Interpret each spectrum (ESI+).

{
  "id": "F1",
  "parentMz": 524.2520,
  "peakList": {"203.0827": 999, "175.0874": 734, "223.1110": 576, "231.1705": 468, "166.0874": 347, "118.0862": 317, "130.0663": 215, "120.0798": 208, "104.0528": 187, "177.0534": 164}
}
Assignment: Fragments with one fitting formula: 120.0798 C8H10N+, 118.0862 C5H12NO2+. Possible markers: 120.0798 (phenylalanine immonium). Observed at 225 s.

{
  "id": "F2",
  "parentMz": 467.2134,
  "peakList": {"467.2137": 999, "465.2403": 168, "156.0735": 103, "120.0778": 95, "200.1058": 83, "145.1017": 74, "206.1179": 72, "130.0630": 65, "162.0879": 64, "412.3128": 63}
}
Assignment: Likely formula C24H32N2O6 ([M+Na]+, ion C24H32N2NaO6+). Another ion of the same compound would help confirm this. Confidence 0.88. Observed at 235 s.
Assigned peaks: 120.0778: C6H11NNa+; 130.0630: C7H9NNa+; 145.1017: C11H13+; 162.0879: C8H13NNaO+; 200.1058: C13H14NO+; 206.1179: C12H16NO2+; 467.2137: C24H32N2NaO6+ precursor

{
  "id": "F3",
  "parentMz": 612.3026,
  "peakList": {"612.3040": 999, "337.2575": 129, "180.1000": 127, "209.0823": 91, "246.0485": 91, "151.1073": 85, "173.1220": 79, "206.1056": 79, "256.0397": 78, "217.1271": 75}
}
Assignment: Best ion formula, uncertain: C34H43N3NaO6+. Another ion of the same compound would help confirm this. Confidence 0.69. Observed at 270 s.
Assigned peaks: 151.1073: C5H15N2O3+; 180.1000: C8H15NNaO2+; 209.0823: C14H11NO+•; 246.0485: C9H9N3NaO4+; 612.3040: C34H43N3NaO6+ precursor

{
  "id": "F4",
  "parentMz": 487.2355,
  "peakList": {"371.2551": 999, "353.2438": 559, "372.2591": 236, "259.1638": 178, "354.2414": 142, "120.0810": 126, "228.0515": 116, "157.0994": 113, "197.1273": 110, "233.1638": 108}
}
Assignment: Fragments with one fitting formula: 120.0810 C8H10N+. Observed at 278 s.

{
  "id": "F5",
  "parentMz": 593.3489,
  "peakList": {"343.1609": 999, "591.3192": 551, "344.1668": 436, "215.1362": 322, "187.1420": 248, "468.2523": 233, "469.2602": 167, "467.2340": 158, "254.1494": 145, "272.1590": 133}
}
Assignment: No annotation. Observed at 281 s.

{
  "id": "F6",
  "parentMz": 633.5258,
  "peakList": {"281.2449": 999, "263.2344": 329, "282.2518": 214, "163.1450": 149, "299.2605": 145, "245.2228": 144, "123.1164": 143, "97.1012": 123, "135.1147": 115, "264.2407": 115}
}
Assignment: Fragments with one fitting formula: 123.1164 C9H15+, 97.1012 C7H13+. Observed at 338 s.

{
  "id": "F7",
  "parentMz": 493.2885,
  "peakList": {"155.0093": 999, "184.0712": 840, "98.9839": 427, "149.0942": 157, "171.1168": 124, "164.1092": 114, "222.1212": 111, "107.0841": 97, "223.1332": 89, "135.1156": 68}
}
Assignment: Fragments with one fitting formula: 171.1168 C13H15+. Observed at 392 s.

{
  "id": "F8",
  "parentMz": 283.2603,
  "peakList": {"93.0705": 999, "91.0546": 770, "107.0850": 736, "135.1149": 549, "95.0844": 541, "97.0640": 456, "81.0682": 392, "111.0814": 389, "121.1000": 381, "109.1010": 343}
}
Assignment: Likely formula C18H34O2 ([M+H]+, ion C18H35O2+). Confidence 0.84. Observed at 442 s.
Assigned peaks: 91.0546: C7H7+; 93.0705: C7H9+; 95.0844: C7H11+; 97.0640: C6H9O+; 107.0850: C8H11+; 109.1010: C8H13+; 121.1000: C9H13+

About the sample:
Source: Mus musculus
Instrument: maXis
Preparation in this study: Fecal extracts analysed by LC-MS/MS on a maXis qTOF instrument; solvent blanks were run between samples.
Sample: method: maXis qTOF, LC-MS/MS; time: before antibiotics; treatment: antibiotics (ampicillin, vancomycin, neomycin, metronidazole) and bile acid gavage; material: feces
Project: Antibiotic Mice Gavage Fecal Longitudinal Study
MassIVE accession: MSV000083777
